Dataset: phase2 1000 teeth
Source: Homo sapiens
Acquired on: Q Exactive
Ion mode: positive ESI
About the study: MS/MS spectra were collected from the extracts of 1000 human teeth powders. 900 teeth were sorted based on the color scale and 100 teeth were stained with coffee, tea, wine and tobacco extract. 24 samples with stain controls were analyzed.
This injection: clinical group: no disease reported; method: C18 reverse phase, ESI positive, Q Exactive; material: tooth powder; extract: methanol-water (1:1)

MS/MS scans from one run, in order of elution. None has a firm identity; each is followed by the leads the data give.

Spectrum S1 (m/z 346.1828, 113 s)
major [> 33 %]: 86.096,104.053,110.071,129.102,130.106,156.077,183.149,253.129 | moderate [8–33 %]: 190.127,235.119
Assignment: By mass alone: 110.071 C5H8N3+, 86.096 C5H12N+. Possible markers: 110.071 (histidine immonium), 86.096 (leucine or isoleucine immonium).

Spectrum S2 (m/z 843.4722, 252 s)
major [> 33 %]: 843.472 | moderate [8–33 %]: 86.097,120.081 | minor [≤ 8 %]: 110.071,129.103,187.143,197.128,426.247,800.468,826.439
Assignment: Mass differences fit HNCO to 800.468. By mass alone: 129.103 C6H13N2O+, 120.081 C8H10N+, 86.097 C5H12N+. Possible markers: 120.081 (phenylalanine immonium), 86.097 (leucine or isoleucine immonium).

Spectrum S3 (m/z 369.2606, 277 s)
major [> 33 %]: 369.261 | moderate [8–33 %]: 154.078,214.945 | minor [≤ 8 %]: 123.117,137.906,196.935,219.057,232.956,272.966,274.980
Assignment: By mass alone: 123.117 C9H15+.
